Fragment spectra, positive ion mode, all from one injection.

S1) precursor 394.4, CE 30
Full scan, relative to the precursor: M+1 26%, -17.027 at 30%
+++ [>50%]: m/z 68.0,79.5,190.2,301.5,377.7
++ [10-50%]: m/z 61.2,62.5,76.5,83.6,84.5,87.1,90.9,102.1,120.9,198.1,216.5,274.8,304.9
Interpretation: Ion formula C21H48NO5+; adduct and structure open. This scan alone may not settle the call. It comes off at 2.6 min.

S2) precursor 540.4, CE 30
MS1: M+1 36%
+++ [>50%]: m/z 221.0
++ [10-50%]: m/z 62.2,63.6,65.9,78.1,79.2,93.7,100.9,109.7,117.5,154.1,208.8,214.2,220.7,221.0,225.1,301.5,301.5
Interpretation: Ion formula C28H62NO8+; adduct and structure open. This scan alone may not settle the call. It comes off at 2.6 min.

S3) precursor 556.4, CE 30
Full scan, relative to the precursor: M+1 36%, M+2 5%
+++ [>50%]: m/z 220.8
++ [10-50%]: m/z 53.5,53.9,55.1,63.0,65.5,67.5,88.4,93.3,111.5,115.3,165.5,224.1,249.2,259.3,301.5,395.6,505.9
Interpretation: Ion formula C28H62NO9+; adduct and structure open. This scan alone may not settle the call. It comes off at 2.5 min.

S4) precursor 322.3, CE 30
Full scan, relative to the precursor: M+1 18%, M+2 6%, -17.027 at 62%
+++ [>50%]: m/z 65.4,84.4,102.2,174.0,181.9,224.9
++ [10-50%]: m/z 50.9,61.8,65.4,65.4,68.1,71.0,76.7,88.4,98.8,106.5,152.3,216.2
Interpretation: Likely siloxane background ion. This scan alone may not settle the call. It comes off at 2.5 min.

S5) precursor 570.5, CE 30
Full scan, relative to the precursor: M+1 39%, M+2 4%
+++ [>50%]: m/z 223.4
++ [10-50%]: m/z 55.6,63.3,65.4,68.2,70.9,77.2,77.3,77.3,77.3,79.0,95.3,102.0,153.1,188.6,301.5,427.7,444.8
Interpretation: Ion formula C29H64NO9+; adduct and structure open. This scan alone may not settle the call. It comes off at 2.6 min.

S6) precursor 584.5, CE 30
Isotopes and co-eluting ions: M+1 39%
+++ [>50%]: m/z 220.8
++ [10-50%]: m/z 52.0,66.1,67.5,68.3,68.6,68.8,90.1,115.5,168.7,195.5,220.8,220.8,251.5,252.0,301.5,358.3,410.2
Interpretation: Ion formula C30H66NO9+; adduct and structure open. This scan alone may not settle the call. It comes off at 2.5 min.

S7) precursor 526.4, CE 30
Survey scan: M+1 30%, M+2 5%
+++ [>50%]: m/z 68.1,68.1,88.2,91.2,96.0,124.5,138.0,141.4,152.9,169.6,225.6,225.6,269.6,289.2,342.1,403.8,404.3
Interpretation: Ion formula C27H60NO8+; adduct and structure open. This scan alone may not settle the call. It comes off at 2.6 min.

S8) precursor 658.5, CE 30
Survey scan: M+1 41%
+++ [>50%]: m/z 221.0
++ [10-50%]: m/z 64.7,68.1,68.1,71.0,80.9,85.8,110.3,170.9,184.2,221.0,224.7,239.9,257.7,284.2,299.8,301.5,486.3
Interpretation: Ion formula C33H72NO11+; adduct and structure open. This scan alone may not settle the call. It comes off at 2.6 min.

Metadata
MS platform: Thermo Q Exactive HF-X Orbitrap
Run type: pooled QC
Method: reversed phase C30, polarity switching
Run details: material: Blood (plasma); sample source: Plasma VLDL Fraction; sec fraction: QC Pool; chromatography: Reversed phase; Thermo Accucore C30 (150 x 2.1 mm, 2.6 µm)
Title: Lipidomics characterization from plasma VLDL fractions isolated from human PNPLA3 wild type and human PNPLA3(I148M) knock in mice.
